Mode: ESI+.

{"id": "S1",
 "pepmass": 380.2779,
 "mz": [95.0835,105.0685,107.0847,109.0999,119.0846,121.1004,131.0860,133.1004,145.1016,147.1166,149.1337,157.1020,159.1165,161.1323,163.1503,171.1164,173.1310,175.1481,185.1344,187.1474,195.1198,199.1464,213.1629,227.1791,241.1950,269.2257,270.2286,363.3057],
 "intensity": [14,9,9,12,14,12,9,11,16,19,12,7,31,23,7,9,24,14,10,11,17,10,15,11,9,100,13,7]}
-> Ion C22H38NO4+, likely [M+NH4]+ of C22H34O4; structure open. Estimated probability 0.86. Retention time: 8.3 min.
Peak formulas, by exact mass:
- m/z 269.2257 C20H29+
- m/z 199.1464 C15H19+
- m/z 187.1474 C14H19+
- m/z 173.1310 C13H17+
- m/z 171.1164 C13H15+
- m/z 159.1165 C12H15+
- m/z 119.0846 C9H11+
- m/z 109.0999 C8H13+
- m/z 107.0847 C8H11+
- m/z 105.0685 C8H9+

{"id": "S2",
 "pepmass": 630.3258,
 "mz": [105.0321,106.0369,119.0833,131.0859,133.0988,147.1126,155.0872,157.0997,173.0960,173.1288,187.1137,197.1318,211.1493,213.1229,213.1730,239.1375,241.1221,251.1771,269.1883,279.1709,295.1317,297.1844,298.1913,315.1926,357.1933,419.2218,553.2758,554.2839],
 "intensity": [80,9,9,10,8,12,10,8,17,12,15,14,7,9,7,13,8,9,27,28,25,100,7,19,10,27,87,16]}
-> Low-mass fragments fit 157.0997 C12H13+. No formula scored well. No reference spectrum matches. Retention time: 8.3 min.

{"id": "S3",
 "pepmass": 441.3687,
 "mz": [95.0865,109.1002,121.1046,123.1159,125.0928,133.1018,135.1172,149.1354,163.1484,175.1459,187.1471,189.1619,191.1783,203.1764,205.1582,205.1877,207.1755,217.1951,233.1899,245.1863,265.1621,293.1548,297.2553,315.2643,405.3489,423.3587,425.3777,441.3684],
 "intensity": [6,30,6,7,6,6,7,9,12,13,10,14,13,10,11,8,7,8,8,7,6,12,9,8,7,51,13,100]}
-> Tentative formulas, best first: C30H49O2+ (60% of fragment height). Assuming C30H49O2+: fragments: 423.3587 C30H47O+, 405.3489 C30H45+, 315.2643 C22H35O+, 297.2553 C22H33+, 205.1582 C14H21O+, 191.1783 C14H23+, 189.1619 C14H21+, 187.1471 C14H19+, 175.1459 C13H19+, 123.1159 C9H15+, 109.1002 C8H13+. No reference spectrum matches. Retention time: 8.4 min.

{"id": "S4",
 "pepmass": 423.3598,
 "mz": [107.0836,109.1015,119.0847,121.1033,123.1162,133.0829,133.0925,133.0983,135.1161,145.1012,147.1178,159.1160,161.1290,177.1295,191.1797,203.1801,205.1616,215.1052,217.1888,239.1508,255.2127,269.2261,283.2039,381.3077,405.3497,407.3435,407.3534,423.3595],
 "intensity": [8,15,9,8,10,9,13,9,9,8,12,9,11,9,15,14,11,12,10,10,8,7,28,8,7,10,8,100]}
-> Ion formula C30H47O+; adduct and structure open. Retention time: 8.4 min.

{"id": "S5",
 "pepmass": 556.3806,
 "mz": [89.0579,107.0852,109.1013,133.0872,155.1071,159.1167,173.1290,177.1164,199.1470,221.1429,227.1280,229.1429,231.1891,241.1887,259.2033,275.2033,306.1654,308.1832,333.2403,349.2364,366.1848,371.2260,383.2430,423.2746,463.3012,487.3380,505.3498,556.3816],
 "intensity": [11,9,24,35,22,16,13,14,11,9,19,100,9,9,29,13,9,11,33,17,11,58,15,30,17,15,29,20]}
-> Low-mass fragments fit 107.0852 C8H11+. No formula scored well. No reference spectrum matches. Retention time: 8.4 min.

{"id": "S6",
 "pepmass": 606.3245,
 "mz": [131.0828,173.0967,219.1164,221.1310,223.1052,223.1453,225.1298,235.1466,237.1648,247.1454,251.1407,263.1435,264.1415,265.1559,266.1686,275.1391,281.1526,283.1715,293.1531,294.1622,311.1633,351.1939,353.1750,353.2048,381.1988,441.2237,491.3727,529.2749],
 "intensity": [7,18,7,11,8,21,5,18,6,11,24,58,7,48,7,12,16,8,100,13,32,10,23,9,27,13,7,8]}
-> Ion C32H48NO10+, likely [M+NH4]+ of C32H44O10; structure open. Retention time: 8.4 min.

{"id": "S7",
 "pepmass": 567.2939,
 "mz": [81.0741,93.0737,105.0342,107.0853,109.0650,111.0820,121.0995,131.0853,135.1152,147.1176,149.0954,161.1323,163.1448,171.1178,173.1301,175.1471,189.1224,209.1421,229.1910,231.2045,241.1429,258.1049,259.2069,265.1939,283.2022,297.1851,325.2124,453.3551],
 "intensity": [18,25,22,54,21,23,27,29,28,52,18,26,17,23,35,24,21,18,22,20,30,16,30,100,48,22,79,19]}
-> Best ion formula, uncertain: C33H43O8+. Retention time: 8.4 min.

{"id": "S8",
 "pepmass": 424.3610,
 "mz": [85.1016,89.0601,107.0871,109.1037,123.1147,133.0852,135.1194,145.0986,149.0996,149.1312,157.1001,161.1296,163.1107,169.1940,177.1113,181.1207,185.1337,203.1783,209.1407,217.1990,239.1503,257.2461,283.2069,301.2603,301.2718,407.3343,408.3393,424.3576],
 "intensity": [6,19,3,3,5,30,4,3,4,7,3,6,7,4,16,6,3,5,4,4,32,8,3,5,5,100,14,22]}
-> Likely Laureth-5, CCCCCCCCCCCCOCCOCCOCCOCCOCCO or a close isomer (C22H46O6, [M+NH4]+). Estimated probability 0.77. Retention time: 8.4 min.
Peak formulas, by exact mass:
- m/z 424.3576 C22H50NO6+ (precursor)
- m/z 407.3343 C22H47O6+
- m/z 203.1783 C15H23+
- m/z 181.1207 C11H17O2+
- m/z 169.1940 C12H25+
- m/z 163.1107 C11H15O+
Structure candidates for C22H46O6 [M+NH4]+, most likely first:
- Laureth-5, CCCCCCCCCCCCOCCOCCOCCOCCOCCO 0.77
- CCCCCCCCC(C)CCOCCOCCOCCOCCOCCO 0.03
- something else 0.20

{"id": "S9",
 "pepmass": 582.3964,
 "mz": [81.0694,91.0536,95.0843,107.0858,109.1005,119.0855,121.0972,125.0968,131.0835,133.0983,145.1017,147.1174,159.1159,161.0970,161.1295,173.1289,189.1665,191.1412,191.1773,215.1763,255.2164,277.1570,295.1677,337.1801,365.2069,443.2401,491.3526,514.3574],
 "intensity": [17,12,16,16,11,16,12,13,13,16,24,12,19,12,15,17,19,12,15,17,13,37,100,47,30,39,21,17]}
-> Low-mass fragments fit 159.1159 C12H15+, 119.0855 C9H11+, 109.1005 C8H13+, 95.0843 C7H11+, 91.0536 C7H7+, 81.0694 C6H9+. No formula scored well. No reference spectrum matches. Retention time: 8.4 min.

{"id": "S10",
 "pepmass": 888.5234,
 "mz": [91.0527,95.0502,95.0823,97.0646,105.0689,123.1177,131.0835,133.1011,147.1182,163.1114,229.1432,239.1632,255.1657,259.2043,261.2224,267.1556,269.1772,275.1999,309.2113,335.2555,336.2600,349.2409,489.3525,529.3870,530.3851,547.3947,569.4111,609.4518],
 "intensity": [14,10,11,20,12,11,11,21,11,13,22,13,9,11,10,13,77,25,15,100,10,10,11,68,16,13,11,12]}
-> Low-mass fragments fit 105.0689 C8H9+, 97.0646 C6H9O+, 91.0527 C7H7+. No formula scored well. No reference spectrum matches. Retention time: 8.5 min.

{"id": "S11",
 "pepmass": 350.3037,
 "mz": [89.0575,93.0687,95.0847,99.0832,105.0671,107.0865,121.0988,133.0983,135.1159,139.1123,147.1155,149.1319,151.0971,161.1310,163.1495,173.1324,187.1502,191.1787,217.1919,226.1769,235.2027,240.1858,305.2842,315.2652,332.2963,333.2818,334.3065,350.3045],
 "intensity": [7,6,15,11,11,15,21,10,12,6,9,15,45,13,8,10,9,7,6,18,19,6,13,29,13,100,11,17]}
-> Ion formula C22H40NO2+; adduct and structure open. Retention time: 8.5 min.

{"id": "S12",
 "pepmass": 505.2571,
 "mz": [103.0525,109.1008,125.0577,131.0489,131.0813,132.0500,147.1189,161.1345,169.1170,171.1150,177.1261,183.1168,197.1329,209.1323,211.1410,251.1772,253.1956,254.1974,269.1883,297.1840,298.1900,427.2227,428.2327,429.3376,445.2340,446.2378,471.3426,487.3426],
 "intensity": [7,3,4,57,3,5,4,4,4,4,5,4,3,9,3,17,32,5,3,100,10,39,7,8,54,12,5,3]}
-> Best ion formula, uncertain: C31H37O6+. Class: Prenol lipids. Estimated probability 0.86. Retention time: 8.5 min.
Peak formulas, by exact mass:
- m/z 445.2340 C29H33O4+
- m/z 427.2227 C29H31O3+
- m/z 297.1840 C20H25O2+
- m/z 251.1772 C19H23+
- m/z 177.1261 C12H17O+
- m/z 131.0489 C9H7O+
- m/z 125.0577 C7H9O2+
- m/z 103.0525 C8H7+

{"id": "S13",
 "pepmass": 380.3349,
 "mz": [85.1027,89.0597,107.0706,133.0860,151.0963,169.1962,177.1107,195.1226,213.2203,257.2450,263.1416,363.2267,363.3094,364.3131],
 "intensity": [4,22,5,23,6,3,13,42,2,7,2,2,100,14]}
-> Likely 3,6,9,12-Tetraoxatetracosan-1-ol, CCCCCCCCCCCCOCCOCCOCCOCCO or a close isomer (C20H42O5, [M+NH4]+). A better scan would help confirm this. Estimated probability 0.76. Retention time: 8.6 min.
Peak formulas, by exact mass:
- m/z 363.3094 C20H43O5+
Structure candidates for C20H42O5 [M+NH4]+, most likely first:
- 3,6,9,12-Tetraoxatetracosan-1-ol, CCCCCCCCCCCCOCCOCCOCCOCCO 0.76
- something else 0.24

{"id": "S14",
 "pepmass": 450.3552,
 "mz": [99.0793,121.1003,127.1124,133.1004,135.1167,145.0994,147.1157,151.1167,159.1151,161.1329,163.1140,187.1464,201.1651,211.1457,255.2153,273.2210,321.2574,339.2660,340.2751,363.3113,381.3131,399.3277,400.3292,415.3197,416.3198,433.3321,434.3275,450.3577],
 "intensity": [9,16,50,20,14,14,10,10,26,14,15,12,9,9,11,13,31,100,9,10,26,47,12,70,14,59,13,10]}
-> Ion formula C27H48NO4+; adduct and structure open. Retention time: 8.6 min.

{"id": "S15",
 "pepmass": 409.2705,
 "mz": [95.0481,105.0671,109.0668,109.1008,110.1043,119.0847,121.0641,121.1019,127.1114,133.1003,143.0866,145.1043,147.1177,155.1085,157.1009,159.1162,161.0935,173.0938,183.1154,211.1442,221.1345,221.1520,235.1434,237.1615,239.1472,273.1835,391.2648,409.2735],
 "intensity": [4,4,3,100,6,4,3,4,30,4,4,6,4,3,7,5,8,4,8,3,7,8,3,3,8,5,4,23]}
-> Low-mass fragments fit 159.1162 C12H15+, 127.1114 C8H15O+, 109.1008 C8H13+. No formula scored well. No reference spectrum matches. Retention time: 8.6 min.

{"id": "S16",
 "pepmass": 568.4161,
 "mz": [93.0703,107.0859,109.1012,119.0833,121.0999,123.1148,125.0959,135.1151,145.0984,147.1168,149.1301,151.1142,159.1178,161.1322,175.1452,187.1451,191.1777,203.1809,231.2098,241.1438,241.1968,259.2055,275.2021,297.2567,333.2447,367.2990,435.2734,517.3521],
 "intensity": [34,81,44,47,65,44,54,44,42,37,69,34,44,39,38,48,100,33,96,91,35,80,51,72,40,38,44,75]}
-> Low-mass fragments fit 125.0959 C8H13O+, 109.1012 C8H13+. No formula scored well. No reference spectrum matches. Retention time: 8.6 min.

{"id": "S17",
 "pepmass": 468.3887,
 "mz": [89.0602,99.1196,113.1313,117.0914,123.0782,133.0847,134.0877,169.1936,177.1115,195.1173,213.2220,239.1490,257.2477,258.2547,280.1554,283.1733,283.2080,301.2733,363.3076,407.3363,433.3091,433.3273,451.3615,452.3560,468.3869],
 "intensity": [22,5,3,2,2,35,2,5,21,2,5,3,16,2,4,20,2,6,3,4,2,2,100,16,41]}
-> Tentatively Hexaethylene glycol monododecyl ether, CCCCCCCCCCCCOCCOCCOCCOCCOCCOCCO or a related isomer (C24H50O7, [M+NH4]+). Class: Organooxygen compounds. Estimated probability 0.69. Retention time: 8.6 min.
Peak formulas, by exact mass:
- m/z 468.3869 C24H54NO7+ (precursor)
- m/z 452.3560 C23H50NO7+
- m/z 451.3615 C24H51O7+
- m/z 283.1733 C12H27O7+
- m/z 169.1936 C12H25+
Structure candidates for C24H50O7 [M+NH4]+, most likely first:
- Hexaethylene glycol monododecyl ether, CCCCCCCCCCCCOCCOCCOCCOCCOCCOCCO 0.69
- something else 0.31

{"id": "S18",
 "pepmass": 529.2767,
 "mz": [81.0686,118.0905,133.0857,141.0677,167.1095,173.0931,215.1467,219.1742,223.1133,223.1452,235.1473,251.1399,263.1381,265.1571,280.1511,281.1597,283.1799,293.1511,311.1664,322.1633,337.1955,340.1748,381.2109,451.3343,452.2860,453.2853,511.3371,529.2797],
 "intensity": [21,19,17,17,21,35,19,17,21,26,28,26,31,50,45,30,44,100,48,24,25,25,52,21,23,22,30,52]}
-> Low-mass fragments fit 81.0686 C6H9+. No formula scored well. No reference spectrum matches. Retention time: 8.6 min.

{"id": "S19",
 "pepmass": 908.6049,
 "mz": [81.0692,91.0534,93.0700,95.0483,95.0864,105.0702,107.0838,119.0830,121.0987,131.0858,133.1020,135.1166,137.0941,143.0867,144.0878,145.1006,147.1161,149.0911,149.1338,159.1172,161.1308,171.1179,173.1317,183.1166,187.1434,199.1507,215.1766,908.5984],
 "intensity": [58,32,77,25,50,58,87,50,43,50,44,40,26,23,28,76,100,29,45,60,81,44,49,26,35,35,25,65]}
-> Best ion formula, uncertain: C50H86NO13+. Retention time: 8.6 min.

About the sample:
Source: Euphorbia lagascae
Mass spectrometer: maXis
Study design: Pooled ethyl acetate extracts of 43 Euphorbia species from a botanical garden greenhouse were profiled by LC-MS/MS to compare specialized metabolite diversity across species and subgeneric clades. The design is a species survey with one pooled extract per species.
Material: whole plant, pooled specimens
Setting: botanical garden greenhouse
Method: LC-MS/MS reverse phase C18, ESI positive, qTOF maXis II
Extract: ethyl acetate then acetonitrile
Title: Metabolomic profiles of 43 Euphorbia species
Tags: Euphorbia, LC-MS
